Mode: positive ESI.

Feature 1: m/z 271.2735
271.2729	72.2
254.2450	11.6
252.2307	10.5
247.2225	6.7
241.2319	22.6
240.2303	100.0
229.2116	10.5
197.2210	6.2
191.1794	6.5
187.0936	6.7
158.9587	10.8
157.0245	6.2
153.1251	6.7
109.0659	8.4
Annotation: [M+H]+ of C16H34N2O; a weak lead is putrescine-C12:0, CCCCCCCCCCCC(=O)NCCCCN or something close to it. This scan alone may not settle the call. (p = 0.59). RT = 4.5 min

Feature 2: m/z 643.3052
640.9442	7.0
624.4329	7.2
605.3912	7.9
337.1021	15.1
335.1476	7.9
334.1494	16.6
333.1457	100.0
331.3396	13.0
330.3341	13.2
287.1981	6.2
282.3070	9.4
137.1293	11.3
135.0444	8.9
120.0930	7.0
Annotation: [2M+Na]+ of C20H22O3; a weak lead is Avobenzone, COc1ccc(C(=O)CC(=O)c2ccc(C(C)(C)C)cc2)cc1 or something close to it. This ion alone may not settle the call. (p = 0.59). RT = 6.0 min

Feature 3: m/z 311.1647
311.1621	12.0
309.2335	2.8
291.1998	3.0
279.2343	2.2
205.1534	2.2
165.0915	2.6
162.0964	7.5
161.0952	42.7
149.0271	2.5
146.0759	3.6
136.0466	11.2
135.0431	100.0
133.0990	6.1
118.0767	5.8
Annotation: [M+H]+ of C20H22O3; a weak lead is Avobenzone, COc1ccc(C(=O)CC(=O)c2ccc(C(C)(C)C)cc2)cc1 or something close to it. This scan alone may not settle the call. (p = 0.69). RT = 6.0 min.
Possible structures for C20H22O3 [M+H]+ (probability): Avobenzone, COc1ccc(C(=O)CC(=O)c2ccc(C(C)(C)C)cc2)cc1 (44%); none of these (56%)

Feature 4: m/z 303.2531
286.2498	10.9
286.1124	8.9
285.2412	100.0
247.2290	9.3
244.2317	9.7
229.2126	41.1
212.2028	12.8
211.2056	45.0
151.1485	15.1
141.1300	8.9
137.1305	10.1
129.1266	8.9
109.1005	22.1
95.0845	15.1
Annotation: A weak lead: MG 14:0, C17H34O4, [M+H]+. (p = 0.62). RT = 6.4 min

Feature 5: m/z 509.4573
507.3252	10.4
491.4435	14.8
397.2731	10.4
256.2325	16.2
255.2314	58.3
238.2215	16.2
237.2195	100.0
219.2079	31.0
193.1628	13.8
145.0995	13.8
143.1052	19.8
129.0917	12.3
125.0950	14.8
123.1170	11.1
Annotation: Tentative composition C32H61O4+. (p = 0.79). RT = 7.2 min

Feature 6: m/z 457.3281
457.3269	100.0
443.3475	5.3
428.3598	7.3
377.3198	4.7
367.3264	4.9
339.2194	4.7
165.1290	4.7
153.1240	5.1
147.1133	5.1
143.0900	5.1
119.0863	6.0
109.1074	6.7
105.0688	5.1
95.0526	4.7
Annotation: Tentative composition C24H50KO5+. This ion alone may not settle the call. RT = 8.0 min

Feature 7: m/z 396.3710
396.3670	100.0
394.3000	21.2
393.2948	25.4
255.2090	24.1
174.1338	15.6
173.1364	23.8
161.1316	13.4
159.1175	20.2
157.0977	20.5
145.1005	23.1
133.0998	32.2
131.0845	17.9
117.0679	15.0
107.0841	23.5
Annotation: Tentative composition C29H47+. What was isolated is the M+1 isotope of that ion. (p = 0.57). RT = 8.4 min

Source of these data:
Organism: Homo sapiens
Mass spectrometer: maXis
Run details: material: skin swab
Dataset: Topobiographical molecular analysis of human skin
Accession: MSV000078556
